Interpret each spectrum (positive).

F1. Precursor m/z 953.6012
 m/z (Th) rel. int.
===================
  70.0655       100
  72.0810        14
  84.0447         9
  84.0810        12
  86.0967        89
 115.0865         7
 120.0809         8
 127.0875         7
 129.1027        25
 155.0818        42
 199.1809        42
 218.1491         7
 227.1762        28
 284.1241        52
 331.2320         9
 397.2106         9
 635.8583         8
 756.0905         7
C45H81N10O12+; most likely C45H80N10O12 as [M+H]+. No structure assigned. Confidence 0.87. Retention 192 s.
Peaks:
- 397.2106: C19H25N8O2+
- 331.2320: C11H27N10O2+
- 284.1241: C12H18N3O5+
- 227.1762: C12H23N2O2+
- 199.1809: C11H23N2O+
- 155.0818: C7H11N2O2+
- 129.1027: C6H13N2O+
- 127.0875: C6H11N2O+
- 120.0809: C8H10N+
- 115.0865: C5H11N2O+
- 86.0967: C5H12N+
- 84.0810: C5H10N+
- 84.0447: C4H6NO+
- 72.0810: C4H10N+
- 70.0655: C4H8N+

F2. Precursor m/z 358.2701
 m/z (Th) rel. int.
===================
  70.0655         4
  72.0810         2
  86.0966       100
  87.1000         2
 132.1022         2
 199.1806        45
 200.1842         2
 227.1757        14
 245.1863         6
C18H36N3O4+; most likely C18H35N3O4 as [M+H]+. No structure assigned. Confidence 0.99. Retention 192 s.
Peaks:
- 245.1863: C12H25N2O3+
- 227.1757: C12H23N2O2+
- 199.1806: C11H23N2O+
- 86.0966: C5H12N+
Structure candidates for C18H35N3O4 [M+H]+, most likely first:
- 15% Leu-leu-leu, CC(C)CC(N)C(=O)NC(CC(C)C)C(=O)NC(CC(C)C)C(=O)O
- 4% Ile-Ile-Ile, CCC(C)C(N)C(=O)NC(C(=O)NC(C(=O)O)C(C)CC)C(C)CC
- 81% not listed

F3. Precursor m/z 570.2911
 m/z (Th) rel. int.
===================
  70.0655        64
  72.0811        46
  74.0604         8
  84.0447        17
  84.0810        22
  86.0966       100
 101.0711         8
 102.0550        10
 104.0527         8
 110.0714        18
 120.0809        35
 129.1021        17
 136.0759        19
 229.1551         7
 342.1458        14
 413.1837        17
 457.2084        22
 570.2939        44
Best ion formula, uncertain: C29H40N5O7+. The call may need more than this one scan. Confidence 0.68. Retention 195 s.
Peaks:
- 570.2939: C29H40N5O7+ precursor
- 457.2084: C23H29N4O6+
- 342.1458: C18H20N3O4+
- 229.1551: C11H21N2O3+
- 136.0759: C8H10NO+
- 129.1021: C6H13N2O+
- 120.0809: C8H10N+
- 110.0714: C5H8N3+
- 102.0550: C4H8NO2+
- 101.0711: C4H9N2O+
- 86.0966: C5H12N+
- 84.0810: C5H10N+
- 84.0447: C4H6NO+
- 74.0604: C3H8NO+
- 72.0811: C4H10N+
- 70.0655: C4H8N+

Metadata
Sample origin: Mus musculus
Instrument: Q Exactive
Run details: extract: methanol-water (1:1); material: caecum; method: reverse phase C18, positive ESI, Q Exactive
Data set: ABX 3D Mouse Plates 1-16
